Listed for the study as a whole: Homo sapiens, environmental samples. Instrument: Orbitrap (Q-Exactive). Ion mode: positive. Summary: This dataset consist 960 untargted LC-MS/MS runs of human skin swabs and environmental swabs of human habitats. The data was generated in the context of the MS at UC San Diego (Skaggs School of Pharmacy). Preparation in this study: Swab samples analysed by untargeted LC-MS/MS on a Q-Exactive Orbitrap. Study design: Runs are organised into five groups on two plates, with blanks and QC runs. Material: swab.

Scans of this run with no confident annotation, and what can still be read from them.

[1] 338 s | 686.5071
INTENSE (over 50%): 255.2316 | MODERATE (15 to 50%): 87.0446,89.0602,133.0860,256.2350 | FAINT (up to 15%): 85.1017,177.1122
Ion formula probably C34H72NO12+. This scan alone may not settle the call.
Peak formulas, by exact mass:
  85.1017 C6H13+
  87.0446 C4H7O2+
  89.0602 C4H9O2+
  133.0860 C6H13O3+
  177.1122 C8H17O4+
  255.2316 C16H31O2+
Possible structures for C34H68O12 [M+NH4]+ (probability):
  27% CCCCCCCCCCCCCCOCCOCCOCCOCCOCCOCCOCCOCCOCCOCC(=O)O
  73% not listed

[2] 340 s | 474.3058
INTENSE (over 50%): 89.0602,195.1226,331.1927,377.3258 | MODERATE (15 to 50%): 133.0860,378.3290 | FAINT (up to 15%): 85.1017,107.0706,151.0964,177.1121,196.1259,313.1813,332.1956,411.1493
Fragments with one fitting formula: 133.0860 C6H13O3+, 107.0706 C4H11O3+, 89.0602 C4H9O2+, 85.1017 C6H13+. Often a marker: 133.0860 (polyethylene glycol unit), 89.0602 (polyethylene glycol unit); isomers are possible.

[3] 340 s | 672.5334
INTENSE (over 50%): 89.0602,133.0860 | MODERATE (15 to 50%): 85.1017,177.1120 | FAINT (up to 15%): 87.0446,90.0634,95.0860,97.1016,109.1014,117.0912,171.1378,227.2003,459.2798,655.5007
Fragments with one fitting formula: 133.0860 C6H13O3+, 117.0912 C6H13O2+, 109.1014 C8H13+, 97.1016 C7H13+, 95.0860 C7H11+, 89.0602 C4H9O2+, 87.0446 C4H7O2+, 85.1017 C6H13+. Often a marker: 133.0860 (polyethylene glycol unit), 89.0602 (polyethylene glycol unit); isomers are possible.
